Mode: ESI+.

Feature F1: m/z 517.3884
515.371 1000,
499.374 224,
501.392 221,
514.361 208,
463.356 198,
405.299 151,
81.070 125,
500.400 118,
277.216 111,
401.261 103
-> Best ion formula, uncertain: C32H53O5+. tR 5.2 min.

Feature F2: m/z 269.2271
269.228 1000 <C20H29+ precursor>,
213.165 371 <C16H21+ (loss of C4H8)>,
109.102 282 <C8H13+>,
107.085 279 <C8H11+>,
81.070 260 <C6H9+>,
177.168 259,
173.132 202 <C13H17+ (loss of C7H12)>,
175.147 186 <C13H19+ (loss of C7H10)>,
201.174 178,
121.101 156 <C9H13+>
-> Best ion formula, uncertain: C20H29+. Confidence 0.84. tR 5.2 min.
Candidates, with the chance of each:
CC1C=CC2(C)C(=CCC3C4CC=CC4(C)CCC32)C1 as [M+H]+, p=0.05
C=C1CCC2C3CCC4=CC(C)=CCC4C3CCC12C as [M+H]+, p=0.04
C=C1C=C(C=C(C)C=CC2=C(C)CCCC2(C)C)CC1 as [M+H]+, p=0.03
gibberosin L, C=C1CCC=C(C)CCC2C1CC2(C)C(=O)CC=C(C)C as [M+H-H2O]+, p=0.03
other, p=0.85

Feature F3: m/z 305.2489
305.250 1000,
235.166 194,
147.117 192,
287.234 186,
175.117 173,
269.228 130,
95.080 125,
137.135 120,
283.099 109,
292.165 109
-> Best ion formula, uncertain: C20H33O2+. tR 5.2 min.

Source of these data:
Sample origin: Homo sapiens
MS platform: maXis
Preparation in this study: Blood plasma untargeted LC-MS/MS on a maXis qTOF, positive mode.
Sample metadata: treatment: probe drugs (omeprazole, dextromethorphan, caffeine, midazolam); clinical group: after antibiotics; material: blood plasma; time: 005 min after dosing; method: LC-MS/MS positive mode maXis
Dataset: INN - Drug Metabolism Blood
MassIVE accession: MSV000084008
